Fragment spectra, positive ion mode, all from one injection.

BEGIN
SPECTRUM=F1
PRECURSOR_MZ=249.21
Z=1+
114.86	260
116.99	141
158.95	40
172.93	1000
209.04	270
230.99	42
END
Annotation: Best ion formula, uncertain: C13H29O4+. This spectrum alone may not be enough to confirm it. It comes off at 2413 s. Energy setting: 35.

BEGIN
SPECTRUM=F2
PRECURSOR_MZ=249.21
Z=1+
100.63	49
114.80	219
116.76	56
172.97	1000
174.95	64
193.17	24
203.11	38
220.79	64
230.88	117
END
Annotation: Best ion formula, uncertain: C13H29O4+. This spectrum alone may not be enough to confirm it. It comes off at 2390 s. Energy setting: 35.

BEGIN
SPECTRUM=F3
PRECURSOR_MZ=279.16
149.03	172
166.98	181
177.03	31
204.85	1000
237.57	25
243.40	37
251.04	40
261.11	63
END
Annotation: Best ion formula, uncertain: C16H23O4+. This spectrum alone may not be enough to confirm it. It comes off at 2334 s. Energy setting: 35.

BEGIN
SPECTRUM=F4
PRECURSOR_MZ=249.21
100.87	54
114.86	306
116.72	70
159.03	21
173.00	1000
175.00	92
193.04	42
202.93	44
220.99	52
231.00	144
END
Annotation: Best ion formula, uncertain: C13H29O4+. This spectrum alone may not be enough to confirm it. It comes off at 2314 s. Energy setting: 35.

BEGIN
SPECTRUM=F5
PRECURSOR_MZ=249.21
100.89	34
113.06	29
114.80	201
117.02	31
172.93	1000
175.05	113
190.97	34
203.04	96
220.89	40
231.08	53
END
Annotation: Best ion formula, uncertain: C13H29O4+. This spectrum alone may not be enough to confirm it. It comes off at 2290 s. Energy setting: 35.

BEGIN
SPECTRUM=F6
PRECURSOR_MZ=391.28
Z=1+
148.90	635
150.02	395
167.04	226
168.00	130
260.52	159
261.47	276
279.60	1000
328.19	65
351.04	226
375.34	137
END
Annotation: Best ion formula, uncertain: C24H39O4+. This spectrum alone may not be enough to confirm it. It comes off at 2387 s. Energy setting: 35.

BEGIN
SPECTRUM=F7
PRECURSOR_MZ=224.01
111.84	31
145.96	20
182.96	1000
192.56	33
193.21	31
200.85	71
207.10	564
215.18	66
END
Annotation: Likely inorganic or metal-containing ion. This scan alone may not settle the call. The spectrum may be mixed. It comes off at 2409 s. Energy setting: 35.

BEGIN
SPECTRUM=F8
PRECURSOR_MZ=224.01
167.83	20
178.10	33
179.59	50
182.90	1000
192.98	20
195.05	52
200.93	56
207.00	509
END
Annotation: Likely inorganic or metal-containing ion. This scan alone may not settle the call. The spectrum may be mixed. It comes off at 2358 s. Energy setting: 35.

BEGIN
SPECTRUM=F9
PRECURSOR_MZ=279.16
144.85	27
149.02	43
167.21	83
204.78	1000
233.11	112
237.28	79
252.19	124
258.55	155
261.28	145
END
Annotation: Best ion formula, uncertain: C16H23O4+. This spectrum alone may not be enough to confirm it. It comes off at 2370 s. Energy setting: 35.

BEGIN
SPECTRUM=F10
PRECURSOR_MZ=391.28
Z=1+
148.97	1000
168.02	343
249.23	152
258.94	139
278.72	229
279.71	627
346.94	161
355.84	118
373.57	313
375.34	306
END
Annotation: Best ion formula, uncertain: C24H39O4+. This spectrum alone may not be enough to confirm it. It comes off at 2338 s. Energy setting: 35.

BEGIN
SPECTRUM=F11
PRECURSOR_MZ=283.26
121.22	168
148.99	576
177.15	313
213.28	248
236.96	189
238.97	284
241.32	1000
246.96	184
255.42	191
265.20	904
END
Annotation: Best ion formula, uncertain: C18H35O2+. This spectrum alone may not be enough to confirm it. The spectrum may be mixed. It comes off at 2454 s. Energy setting: 35.

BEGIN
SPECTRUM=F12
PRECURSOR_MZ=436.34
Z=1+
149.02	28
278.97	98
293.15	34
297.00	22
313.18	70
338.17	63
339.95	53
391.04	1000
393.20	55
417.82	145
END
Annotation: Best ion formula, uncertain: C26H46NO4+. This spectrum alone may not be enough to confirm it. It comes off at 2300 s. Energy setting: 35.

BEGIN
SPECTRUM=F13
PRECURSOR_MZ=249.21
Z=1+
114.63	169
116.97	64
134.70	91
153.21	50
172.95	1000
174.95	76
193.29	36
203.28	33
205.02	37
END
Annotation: Best ion formula, uncertain: C13H29O4+. This spectrum alone may not be enough to confirm it. It comes off at 2340 s. Energy setting: 35.

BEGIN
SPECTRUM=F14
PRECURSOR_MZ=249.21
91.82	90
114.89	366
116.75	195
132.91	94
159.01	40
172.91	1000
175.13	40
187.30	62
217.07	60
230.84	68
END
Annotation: Best ion formula, uncertain: C13H29O4+. This spectrum alone may not be enough to confirm it. It comes off at 2367 s. Energy setting: 35.

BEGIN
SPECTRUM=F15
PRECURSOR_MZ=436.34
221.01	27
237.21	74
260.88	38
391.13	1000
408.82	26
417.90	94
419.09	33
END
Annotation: Best ion formula, uncertain: C26H46NO4+. This spectrum alone may not be enough to confirm it. It comes off at 2378 s. Energy setting: 35.

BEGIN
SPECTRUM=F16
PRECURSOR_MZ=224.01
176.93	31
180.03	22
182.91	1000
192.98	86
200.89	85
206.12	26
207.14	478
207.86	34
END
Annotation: Likely inorganic or metal-containing ion. This scan alone may not settle the call. The spectrum may be mixed. It comes off at 2404 s. Energy setting: 35.

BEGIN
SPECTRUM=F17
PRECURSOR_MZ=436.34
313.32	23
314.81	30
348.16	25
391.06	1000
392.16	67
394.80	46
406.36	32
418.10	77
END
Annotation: Best ion formula, uncertain: C26H46NO4+. This spectrum alone may not be enough to confirm it. It comes off at 2326 s. Energy setting: 35.

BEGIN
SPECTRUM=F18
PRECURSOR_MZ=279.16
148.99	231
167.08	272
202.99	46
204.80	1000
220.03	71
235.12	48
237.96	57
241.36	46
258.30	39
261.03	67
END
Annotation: Best ion formula, uncertain: C16H23O4+. This spectrum alone may not be enough to confirm it. It comes off at 2397 s. Energy setting: 35.

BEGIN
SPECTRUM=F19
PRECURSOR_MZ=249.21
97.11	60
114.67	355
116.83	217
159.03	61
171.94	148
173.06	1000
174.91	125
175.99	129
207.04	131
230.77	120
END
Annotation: Best ion formula, uncertain: C13H29O4+. This spectrum alone may not be enough to confirm it. It comes off at 2441 s. Energy setting: 35.

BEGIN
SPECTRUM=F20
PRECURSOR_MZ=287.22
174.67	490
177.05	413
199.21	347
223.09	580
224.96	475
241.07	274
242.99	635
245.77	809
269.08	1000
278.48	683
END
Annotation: Best ion formula, uncertain: C16H31O4+. This spectrum alone may not be enough to confirm it. It comes off at 2359 s. Energy setting: 35.

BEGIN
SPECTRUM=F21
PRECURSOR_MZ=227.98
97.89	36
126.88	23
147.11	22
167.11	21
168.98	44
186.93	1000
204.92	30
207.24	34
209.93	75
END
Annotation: Likely inorganic or metal-containing ion. This scan alone may not settle the call. It comes off at 2357 s. Energy setting: 35.

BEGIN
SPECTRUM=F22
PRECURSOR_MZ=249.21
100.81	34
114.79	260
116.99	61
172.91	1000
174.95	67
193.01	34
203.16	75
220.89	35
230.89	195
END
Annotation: Best ion formula, uncertain: C13H29O4+. This spectrum alone may not be enough to confirm it. It comes off at 2363 s. Energy setting: 35.

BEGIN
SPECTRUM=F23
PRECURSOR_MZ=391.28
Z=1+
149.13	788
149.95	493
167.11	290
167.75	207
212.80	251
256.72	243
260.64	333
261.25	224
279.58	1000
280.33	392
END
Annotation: Best ion formula, uncertain: C24H39O4+. This spectrum alone may not be enough to confirm it. It comes off at 2389 s. Energy setting: 35.

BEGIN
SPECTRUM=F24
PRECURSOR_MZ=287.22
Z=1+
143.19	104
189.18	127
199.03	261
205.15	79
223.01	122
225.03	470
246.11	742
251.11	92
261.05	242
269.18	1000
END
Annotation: Best ion formula, uncertain: C16H31O4+. This spectrum alone may not be enough to confirm it. It comes off at 2334 s. Energy setting: 35.

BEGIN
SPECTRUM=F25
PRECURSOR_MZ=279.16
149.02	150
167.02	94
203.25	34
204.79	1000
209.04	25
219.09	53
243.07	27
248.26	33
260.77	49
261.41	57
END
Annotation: Best ion formula, uncertain: C16H23O4+. This spectrum alone may not be enough to confirm it. It comes off at 2317 s. Energy setting: 35.

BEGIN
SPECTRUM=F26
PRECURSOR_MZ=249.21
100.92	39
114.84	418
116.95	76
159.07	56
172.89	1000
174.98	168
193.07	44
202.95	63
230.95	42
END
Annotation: Best ion formula, uncertain: C13H29O4+. This spectrum alone may not be enough to confirm it. It comes off at 2338 s. Energy setting: 35.

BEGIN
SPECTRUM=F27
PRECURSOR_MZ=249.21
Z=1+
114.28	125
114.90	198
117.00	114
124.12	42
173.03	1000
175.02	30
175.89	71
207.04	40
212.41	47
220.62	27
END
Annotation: Best ion formula, uncertain: C13H29O4+. This spectrum alone may not be enough to confirm it. It comes off at 2316 s. Energy setting: 35.

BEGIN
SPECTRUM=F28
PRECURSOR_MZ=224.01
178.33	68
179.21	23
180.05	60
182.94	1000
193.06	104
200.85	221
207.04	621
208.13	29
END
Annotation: Likely inorganic or metal-containing ion. This scan alone may not settle the call. The spectrum may be mixed. It comes off at 2354 s. Energy setting: 35.

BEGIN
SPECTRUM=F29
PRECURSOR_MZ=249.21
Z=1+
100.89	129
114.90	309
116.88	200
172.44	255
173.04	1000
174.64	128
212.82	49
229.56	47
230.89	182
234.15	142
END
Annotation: Best ion formula, uncertain: C13H29O4+. This spectrum alone may not be enough to confirm it. It comes off at 2417 s. Energy setting: 35.

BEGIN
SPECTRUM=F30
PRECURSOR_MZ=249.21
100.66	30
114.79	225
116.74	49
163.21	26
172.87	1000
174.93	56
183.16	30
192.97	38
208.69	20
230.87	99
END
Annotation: Best ion formula, uncertain: C13H29O4+. This spectrum alone may not be enough to confirm it. It comes off at 2439 s. Energy setting: 35.

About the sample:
MS platform: LTQ-FT (Thermo Fisher Scientific)
Run details: blank or medium control
Title: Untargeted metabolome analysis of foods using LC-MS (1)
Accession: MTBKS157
